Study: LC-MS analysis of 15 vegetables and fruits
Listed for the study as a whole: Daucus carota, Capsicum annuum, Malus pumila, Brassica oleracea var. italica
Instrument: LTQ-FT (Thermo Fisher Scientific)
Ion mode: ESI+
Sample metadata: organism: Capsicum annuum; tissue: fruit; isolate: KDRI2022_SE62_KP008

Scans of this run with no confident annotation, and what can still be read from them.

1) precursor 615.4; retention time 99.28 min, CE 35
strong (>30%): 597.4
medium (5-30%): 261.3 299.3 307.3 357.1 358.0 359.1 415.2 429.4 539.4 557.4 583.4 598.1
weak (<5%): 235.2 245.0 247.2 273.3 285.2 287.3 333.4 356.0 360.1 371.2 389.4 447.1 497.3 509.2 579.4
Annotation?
Tentative composition C40H55O5+. This spectrum alone may not be enough to confirm it.

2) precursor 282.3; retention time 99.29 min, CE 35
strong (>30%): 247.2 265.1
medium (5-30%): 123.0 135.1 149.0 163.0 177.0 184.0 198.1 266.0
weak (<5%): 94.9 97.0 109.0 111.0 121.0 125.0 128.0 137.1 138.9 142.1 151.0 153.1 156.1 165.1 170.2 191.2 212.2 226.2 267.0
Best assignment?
Tentative composition C18H36NO+. This spectrum alone may not be enough to confirm it.

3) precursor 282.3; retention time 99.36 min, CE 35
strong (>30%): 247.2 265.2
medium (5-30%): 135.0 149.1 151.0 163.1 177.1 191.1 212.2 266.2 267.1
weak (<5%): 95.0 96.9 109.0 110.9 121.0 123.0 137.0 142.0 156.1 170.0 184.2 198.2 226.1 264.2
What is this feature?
Tentative composition C18H36NO+. This spectrum alone may not be enough to confirm it.

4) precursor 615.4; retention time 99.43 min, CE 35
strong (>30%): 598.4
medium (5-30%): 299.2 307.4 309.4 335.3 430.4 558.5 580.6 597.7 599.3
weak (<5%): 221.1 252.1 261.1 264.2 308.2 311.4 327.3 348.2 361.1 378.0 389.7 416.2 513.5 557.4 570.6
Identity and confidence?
Tentative composition C40H55O5+. This spectrum alone may not be enough to confirm it. Estimated probability 0.53.

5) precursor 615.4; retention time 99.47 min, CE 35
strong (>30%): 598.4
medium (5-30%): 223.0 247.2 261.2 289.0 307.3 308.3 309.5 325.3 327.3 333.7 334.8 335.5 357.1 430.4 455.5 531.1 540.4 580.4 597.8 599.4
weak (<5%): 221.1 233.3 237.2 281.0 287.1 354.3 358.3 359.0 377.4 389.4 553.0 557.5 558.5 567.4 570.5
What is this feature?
Tentative composition C40H55O5+. This spectrum alone may not be enough to confirm it.

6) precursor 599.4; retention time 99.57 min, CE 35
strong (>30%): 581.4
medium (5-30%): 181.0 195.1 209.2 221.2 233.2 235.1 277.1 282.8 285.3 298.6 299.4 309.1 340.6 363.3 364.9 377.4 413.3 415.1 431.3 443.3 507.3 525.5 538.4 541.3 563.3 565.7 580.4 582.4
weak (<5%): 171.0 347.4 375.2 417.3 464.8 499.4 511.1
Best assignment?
Tentative composition C40H55O4+. This spectrum alone may not be enough to confirm it. Estimated probability 0.56.

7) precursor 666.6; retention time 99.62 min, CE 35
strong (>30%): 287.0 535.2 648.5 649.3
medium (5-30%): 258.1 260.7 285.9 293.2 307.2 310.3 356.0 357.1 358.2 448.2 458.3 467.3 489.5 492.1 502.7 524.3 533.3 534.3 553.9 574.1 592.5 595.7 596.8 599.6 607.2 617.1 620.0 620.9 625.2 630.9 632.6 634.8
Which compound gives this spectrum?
Tentative composition C41H80NO5+. This spectrum alone may not be enough to confirm it.

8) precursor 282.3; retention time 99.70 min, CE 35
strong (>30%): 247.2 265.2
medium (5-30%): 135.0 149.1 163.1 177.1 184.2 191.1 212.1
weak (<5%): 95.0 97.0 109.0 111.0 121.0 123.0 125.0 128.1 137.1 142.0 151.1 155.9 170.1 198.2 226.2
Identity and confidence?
Tentative composition C18H36NO+. This spectrum alone may not be enough to confirm it.

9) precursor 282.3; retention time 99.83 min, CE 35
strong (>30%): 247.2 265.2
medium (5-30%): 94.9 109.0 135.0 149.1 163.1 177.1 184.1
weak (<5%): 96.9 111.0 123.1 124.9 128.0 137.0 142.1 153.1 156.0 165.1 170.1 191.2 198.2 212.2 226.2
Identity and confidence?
Tentative composition C18H36NO+. This spectrum alone may not be enough to confirm it.

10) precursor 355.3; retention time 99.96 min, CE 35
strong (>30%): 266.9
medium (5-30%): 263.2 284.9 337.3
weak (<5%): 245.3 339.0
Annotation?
Tentative composition C21H39O4+. This spectrum alone may not be enough to confirm it.

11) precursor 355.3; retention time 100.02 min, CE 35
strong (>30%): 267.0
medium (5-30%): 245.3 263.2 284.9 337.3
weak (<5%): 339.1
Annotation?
Tentative composition C21H39O4+. This spectrum alone may not be enough to confirm it.

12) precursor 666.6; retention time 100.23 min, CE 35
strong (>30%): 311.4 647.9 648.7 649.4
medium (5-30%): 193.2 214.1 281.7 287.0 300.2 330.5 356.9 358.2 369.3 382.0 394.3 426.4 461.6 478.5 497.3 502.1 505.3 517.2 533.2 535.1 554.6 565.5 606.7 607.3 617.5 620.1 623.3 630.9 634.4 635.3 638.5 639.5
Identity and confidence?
Tentative composition C41H80NO5+. This spectrum alone may not be enough to confirm it.

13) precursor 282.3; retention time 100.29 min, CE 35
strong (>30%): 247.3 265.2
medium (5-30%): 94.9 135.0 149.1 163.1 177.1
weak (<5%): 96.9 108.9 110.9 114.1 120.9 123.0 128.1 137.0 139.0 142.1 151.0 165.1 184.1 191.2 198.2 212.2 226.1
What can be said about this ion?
Tentative composition C18H36NO+. This spectrum alone may not be enough to confirm it.

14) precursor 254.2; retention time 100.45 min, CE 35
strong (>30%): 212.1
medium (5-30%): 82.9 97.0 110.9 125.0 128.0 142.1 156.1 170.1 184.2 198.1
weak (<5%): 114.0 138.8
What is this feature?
Tentative composition C16H32NO+. This spectrum alone may not be enough to confirm it.

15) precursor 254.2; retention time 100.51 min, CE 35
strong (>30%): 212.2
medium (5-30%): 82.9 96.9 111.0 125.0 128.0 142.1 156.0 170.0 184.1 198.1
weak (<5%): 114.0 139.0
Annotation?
Tentative composition C16H32NO+. This spectrum alone may not be enough to confirm it.

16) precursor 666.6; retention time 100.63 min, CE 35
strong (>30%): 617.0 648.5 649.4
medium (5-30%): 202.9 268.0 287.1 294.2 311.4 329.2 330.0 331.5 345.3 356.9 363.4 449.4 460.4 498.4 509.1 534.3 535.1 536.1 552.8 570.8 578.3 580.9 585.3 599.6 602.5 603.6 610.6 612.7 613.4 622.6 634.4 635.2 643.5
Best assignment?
Tentative composition C41H80NO5+. This spectrum alone may not be enough to confirm it.
